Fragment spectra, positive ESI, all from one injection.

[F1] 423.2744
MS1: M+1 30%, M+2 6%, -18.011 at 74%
67.055  23% "C5H7+"
79.055  21% "C6H7+"
81.070  27% "C6H9+"
91.055  20% "C7H7+"
93.070  33% "C7H9+"
95.086  43% "C7H11+"
105.070  31% "C8H9+"
107.086  27% "C8H11+"
109.101  15% "C8H13+"
111.055  20%
119.086  28% "C9H11+"
121.101  19% "C9H13+"
131.086  20% "C10H11+"
133.102  20% "C10H13+"
143.086  17% "C11H11+"
145.102  32% "C11H13+"
147.117  19% "C11H15+"
157.101  23% "C12H13+"
159.117  27% "C12H15+"
169.101  18% "C13H13+"
183.117  18% "C14H15+"
185.132  17% "C14H17+"
195.117  15% "C15H15+"
197.133  25% "C15H17+"
199.148  15% "C15H19+"
209.133  16% "C16H17+"
211.149  27% "C16H19+"
243.138  16%
305.226  31% "C23H29+"
323.237  50% "C23H31O+"
333.221  19%
341.248  30% "C23H33O2+ loss of CH6O4"
351.231  95%
369.242  100%
387.254  45% "C24H35O4+ loss of 2 H2O"
405.263  33%
-> C24H39O6+; most likely C24H38O6 as [M+H]+. No structure assigned. Elutes at 3.7 min. Collision energy 40.
Structure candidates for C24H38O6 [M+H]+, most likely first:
  CC(CCC(=O)O)C1CCC2C3C(=O)C(O)C4CC(O)CCC4(C)C3CC(O)C12C: 0.09
  CC(CCC(=O)O)C1CCC2C3C(O)CC4CC(O)CCC4(C)C3C(=O)C(O)C12C: 0.08
  something else: 0.83

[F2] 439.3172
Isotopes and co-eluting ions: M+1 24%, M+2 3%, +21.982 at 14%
55.055  9% "C4H7+"
67.055  29% "C5H7+"
70.066  10% "C4H8N+"
72.082  34% "C4H10N+"
79.055  31% "C6H7+"
81.071  27% "C6H9+"
84.081  9% "C5H10N+"
91.055  30% "C7H7+"
93.070  32% "C7H9+"
95.086  19% "C7H11+"
98.060  24% "C5H8NO+"
105.070  15% "C8H9+"
107.050  15% "C7H7O+"
107.086  18% "C8H11+"
114.092  87% "C6H12NO+"
115.087  44% "C5H11N2O+"
117.070  13% "C9H9+"
119.086  16% "C9H11+"
121.102  16% "C9H13+"
129.070  9% "C10H9+"
131.086  18% "C10H11+"
131.118  63% "C6H15N2O+"
133.102  13% "C10H13+"
143.086  9% "C11H11+"
145.102  12% "C11H13+"
147.081  9% "C10H11O+"
157.098  33% "C7H13N2O2+"
161.097  9% "C11H13O+"
171.117  10% "C13H15+"
227.180  14% "C17H23+"
255.175  30%
273.184  10%
385.285  24% "C24H37N2O2+ loss of 3 H2O"
403.296  65% "C24H39N2O3+ loss of 2 H2O"
421.305  100%
439.321  28% "C24H43N2O5+ (precursor)"
-> C24H43N2O5+; most likely C24H42N2O5 as [M+H]+. No structure assigned. Elutes at 3.5 min. Collision energy 40.

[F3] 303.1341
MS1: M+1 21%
55.054  4% "C4H7+"
67.054  3%
83.086  4% "C6H11+"
108.081  5% "C7H10N+"
122.060  3%
124.076  10% "C7H10NO+"
126.091  5% "C7H12NO+"
136.076  7% "C8H10NO+"
137.060  8% "C8H9O2+"
138.091  5% "C8H12NO+"
150.092  10% "C9H12NO+"
178.086  5% "C10H12NO2+"
180.102  27% "C10H14NO2+"
201.138  6% "C13H17N2+"
212.107  7% "C14H14NO+ loss of C2H5NO3"
214.122  4%
215.082  6% "C12H11N2O2+ loss of C4H8O2"
215.117  3%
227.082  3%
228.089  7%
229.099  4%
229.133  33%
240.103  3%
242.104  4%
243.113  14%
257.129  100% "C15H17N2O2+ loss of CH2O2"
258.133  5%
259.145  4%
275.175  3%
285.124  55% "C16H17N2O3+ loss of H2O"
286.127  3%
303.134  32% "C16H19N2O4+ (precursor)"
-> C16H19N2O4+; most likely C16H18N2O4 as [M+H]+. No structure assigned. Elutes at 3.6 min. Collision energy 40.

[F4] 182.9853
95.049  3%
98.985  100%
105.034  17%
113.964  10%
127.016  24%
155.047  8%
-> Reads as inorganic or metal-containing ion. The spectrum may be mixed. Elutes at 3.7 min. Collision energy 40.

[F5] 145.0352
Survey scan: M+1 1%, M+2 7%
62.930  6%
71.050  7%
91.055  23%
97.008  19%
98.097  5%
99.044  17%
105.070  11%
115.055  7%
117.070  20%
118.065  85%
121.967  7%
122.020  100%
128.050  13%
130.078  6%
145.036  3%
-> No confident match or formula. Elutes at 3.7 min. Collision energy 40.

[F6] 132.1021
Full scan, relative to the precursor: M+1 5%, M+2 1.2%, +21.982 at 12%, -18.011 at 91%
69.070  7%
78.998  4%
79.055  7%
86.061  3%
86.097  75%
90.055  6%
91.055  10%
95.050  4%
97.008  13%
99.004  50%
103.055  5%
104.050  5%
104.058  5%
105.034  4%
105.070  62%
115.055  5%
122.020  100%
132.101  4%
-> C6H14NO2+; most likely C6H13NO2 as [M+H]+. No structure assigned. Some main peaks are unassigned, so the spectrum may be mixed. Elutes at 3.4 min. Collision energy 40.

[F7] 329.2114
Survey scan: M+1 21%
67.055  12% "C5H7+"
79.055  12% "C6H7+"
81.071  15% "C6H9+"
91.055  15% "C7H7+"
93.070  17% "C7H9+"
95.086  11% "C7H11+"
98.985  20%
105.070  20% "C8H9+"
107.086  14% "C8H11+"
109.102  9% "C8H13+"
117.070  9% "C9H9+"
119.086  12% "C9H11+"
121.101  20% "C9H13+"
131.086  15% "C10H11+"
133.101  12% "C10H13+"
135.117  12% "C10H15+"
143.086  13% "C11H11+"
145.101  26% "C11H13+"
147.117  39% "C11H15+"
157.101  17% "C12H13+"
159.117  31% "C12H15+"
161.132  8%
169.101  8% "C13H13+"
171.116  10%
183.116  10%
185.132  8% "C14H17+"
197.133  9% "C15H17+"
211.148  9% "C16H19+"
233.118  24% "C14H17O3+ loss of C7H12"
239.179  24% "C18H23+ loss of C3H6O3"
253.195  61%
254.203  71%
265.195  10% "C20H25+ loss of CH2O2 + H2O"
283.207  14% "C20H27O+ loss of CH2O2"
311.200  17%
329.211  100% "C21H29O3+ (precursor)"
-> Composition C21H29O3+; not identified further. Elutes at 3.6 min. Collision energy 40.

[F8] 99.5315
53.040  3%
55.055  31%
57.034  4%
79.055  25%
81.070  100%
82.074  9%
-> Unknown. The spectrum may be mixed. Elutes at 3.5 min. Collision energy 40.

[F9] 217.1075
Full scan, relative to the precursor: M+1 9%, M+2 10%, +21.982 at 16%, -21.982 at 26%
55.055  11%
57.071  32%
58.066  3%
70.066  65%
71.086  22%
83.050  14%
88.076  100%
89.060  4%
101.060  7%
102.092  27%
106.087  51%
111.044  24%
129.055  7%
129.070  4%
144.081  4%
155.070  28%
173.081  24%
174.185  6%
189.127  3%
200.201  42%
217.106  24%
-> Precursor loses C6H10O5 to 55.055. Small ions: 129.055 C6H9O3+, 106.087 C4H12NO2+, 101.060 C5H9O2+, 88.076 C4H10NO+, 83.050 C5H7O+, 71.086 C5H11+, 70.066 C4H8N+, 57.071 C4H9+, 55.055 C4H7+. Possible markers: 70.066 (proline immonium). Elutes at 3.4 min. Collision energy 40.

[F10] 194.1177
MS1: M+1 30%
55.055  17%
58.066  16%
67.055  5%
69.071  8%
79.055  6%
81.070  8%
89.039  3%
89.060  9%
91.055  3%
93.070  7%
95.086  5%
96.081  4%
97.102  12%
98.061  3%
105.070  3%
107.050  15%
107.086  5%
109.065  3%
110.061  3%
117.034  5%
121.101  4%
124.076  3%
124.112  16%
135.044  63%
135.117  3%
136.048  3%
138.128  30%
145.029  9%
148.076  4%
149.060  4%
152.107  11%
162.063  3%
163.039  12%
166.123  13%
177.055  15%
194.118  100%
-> Precursor loses CO to 166.123, C2H2O to 152.107, C3H9N to 135.044. Small ions: 138.128 C9H16N+, 124.112 C8H14N+, 121.101 C9H13+, 110.061 C6H8NO+, 107.086 C8H11+, 107.050 C7H7O+, 98.061 C5H8NO+, 97.102 C7H13+, 96.081 C6H10N+, 95.086 C7H11+, 93.070 C7H9+, 91.055 C7H7+, 89.060 C4H9O2+, 81.070 C6H9+, 79.055 C6H7+, 69.071 C5H9+, 67.055 C5H7+, 58.066 C3H8N+, 55.055 C4H7+. Elutes at 3.5 min. Collision energy 40.

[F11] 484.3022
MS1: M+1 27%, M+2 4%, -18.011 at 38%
55.055  5% "C4H7+"
67.055  5% "C5H7+"
69.071  6% "C5H9+"
70.066  3%
79.055  4%
81.070  5% "C6H9+"
83.050  3%
83.061  10% "C4H7N2+"
93.045  5% "C5H5N2+"
93.070  5% "C7H9+"
95.061  9% "C5H7N2+"
95.086  5% "C7H11+"
97.102  3%
110.072  100% "C5H8N3+"
112.087  4% "C5H10N3+"
121.101  3%
126.022  8%
156.077  31% "C6H10N3O2+"
438.295  9%
484.302  89% "C24H42N3O7+ (precursor)"
-> Best ion formula, uncertain: C24H42N3O7+. This spectrum alone may not be enough to confirm it. Elutes at 3.4 min. Collision energy 40.

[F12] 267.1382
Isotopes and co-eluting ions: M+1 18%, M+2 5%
79.055  3%
105.070  4% "C8H9+"
107.050  100% "C7H7O+"
121.065  9% "C8H9O+"
133.065  32% "C9H9O+"
147.081  16% "C10H11O+"
159.080  15% "C11H11O+"
173.097  4% "C12H13O+ loss of C6H6O"
267.138  29% "C18H19O2+ (precursor)"
-> C18H19O2+; most likely C18H18O2 as [M+H]+. No structure assigned. Elutes at 3.7 min. Collision energy 40.
Structure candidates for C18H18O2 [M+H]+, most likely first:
  4b,5,6,10b,11,12-hexahydrochrysene-2,8-diol, Oc1ccc2c(c1)CCC1c3ccc(O)cc3CCC21: 0.08
  Oc1ccc2c(c1)CCC1(C2)Cc2ccc(O)cc2C1: 0.05
  Oc1ccc2c(c1)CC1(CC2)Cc2ccc(O)cc2C1: 0.04
  something else: 0.83

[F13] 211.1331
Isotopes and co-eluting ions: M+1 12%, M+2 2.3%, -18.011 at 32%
55.019  14% "C3H3O+"
55.055  18% "C4H7+"
67.055  38% "C5H7+"
69.071  20% "C5H9+"
71.050  7% "C4H7O+"
79.055  27% "C6H7+"
81.034  7% "C5H5O+"
81.070  95% "C6H9+"
83.050  10% "C5H7O+"
83.086  11% "C6H11+"
85.065  7% "C5H9O+"
91.055  47% "C7H7+"
93.070  22% "C7H9+"
95.049  14% "C6H7O+"
95.086  19% "C7H11+"
97.065  19% "C6H9O+"
105.070  46% "C8H9+"
107.086  15% "C8H11+"
109.065  16% "C7H9O+"
119.086  49% "C9H11+ loss of C3H8O3"
121.101  28% "C9H13+ loss of C3H6O3"
123.081  6% "C8H11O+ loss of C4H8O2"
123.117  32% "C9H15+ loss of C3H4O3"
129.070  14% "C10H9+ loss of C2H10O3"
131.086  9% "C10H11+ loss of C2H8O3"
133.102  17% "C10H13+ loss of C2H6O3"
147.117  100% "C11H15+ loss of CH2O2 + H2O"
148.120  6%
149.096  6% "C10H13O+ loss of C2H6O2"
151.112  7% "C10H15O+ loss of C2H4O2"
157.101  31% "C12H13+ loss of 3 H2O"
165.128  30% "C11H17O+ loss of CH2O2"
167.070  4% "C9H11O3+ loss of C3H8"
175.112  30% "C12H15O+ loss of 2 H2O"
193.122  10%
194.118  12%
-> A weak lead: FA 12:2;O2, C12H20O4, [M+H-H2O]+. Elutes at 3.4 min. Collision energy 40.

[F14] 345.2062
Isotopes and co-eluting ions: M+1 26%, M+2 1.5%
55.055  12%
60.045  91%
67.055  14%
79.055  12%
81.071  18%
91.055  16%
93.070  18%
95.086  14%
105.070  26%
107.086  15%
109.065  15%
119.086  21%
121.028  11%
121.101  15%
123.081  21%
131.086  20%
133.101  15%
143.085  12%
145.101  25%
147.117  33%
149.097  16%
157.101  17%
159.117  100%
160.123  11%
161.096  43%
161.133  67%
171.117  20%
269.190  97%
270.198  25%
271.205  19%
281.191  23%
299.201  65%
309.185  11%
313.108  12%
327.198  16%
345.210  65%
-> Precursor loses CH2O2 to 299.201, CH2O2 + H2O to 281.191. Small ions: 171.117 C13H15+, 161.133 C12H17+, 159.117 C12H15+, 157.101 C12H13+, 149.097 C10H13O+, 147.117 C11H15+, 145.101 C11H13+, 143.085 C11H11+, 133.101 C10H13+, 131.086 C10H11+, 121.101 C9H13+, 119.086 C9H11+, 109.065 C7H9O+, 107.086 C8H11+, 105.070 C8H9+, 95.086 C7H11+, 93.070 C7H9+, 91.055 C7H7+, 81.071 C6H9+, 79.055 C6H7+, 67.055 C5H7+, 60.045 C2H6NO+, 55.055 C4H7+. Possible markers: 91.055 (benzyl or tropylium). Elutes at 3.5 min. Collision energy 40.

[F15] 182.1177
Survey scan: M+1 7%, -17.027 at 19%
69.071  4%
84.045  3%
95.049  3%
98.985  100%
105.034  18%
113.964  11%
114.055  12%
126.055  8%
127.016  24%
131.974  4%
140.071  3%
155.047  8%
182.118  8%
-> C10H16NO2+; most likely C10H15NO2 as [M+H]+. No structure assigned. Some main peaks are unassigned, so the spectrum may be mixed. Elutes at 3.7 min. Collision energy 40.

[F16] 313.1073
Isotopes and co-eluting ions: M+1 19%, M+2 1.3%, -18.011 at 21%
79.055  3%
95.050  3%
107.050  70% "C7H7O+"
119.049  3%
145.065  9% "C10H9O+"
147.044  3%
168.102  6%
173.060  7% "C11H9O2+"
179.086  3%
203.086  4%
207.080  10%
210.068  5%
211.076  4%
219.082  3%
221.096  19% "C16H13O+ loss of C2H4O4"
225.092  16% "C15H13O2+ loss of C3H4O3"
231.081  18% "C17H11O+ loss of CH6O4"
249.090  31%
253.086  10% "C16H13O3+ loss of C2H4O2"
259.076  8% "C18H11O2+ loss of 3 H2O"
267.101  30% "C17H15O3+ loss of CH2O2"
277.085  30%
295.096  100% "C18H15O4+ loss of H2O"
296.101  6%
313.108  27% "C18H17O5+ (precursor)"
-> C18H17O5+; most likely C18H16O5 as [M+H]+. No structure assigned. Elutes at 3.5 min. Collision energy 40.

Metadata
Source: Mus musculus
MS platform: ABI Sciex 5600 TripleTOF
Sample metadata: material: Feces; treatment: ovariectomy plus saline injection; chromatography: Reversed phase; ACQUITY UPLC BEH C18 (100 x 2.1mm,1.7um); sample source: feces
Data set: Irisin promotes bone tissue repair and intestinal protection in osteoporotic mice
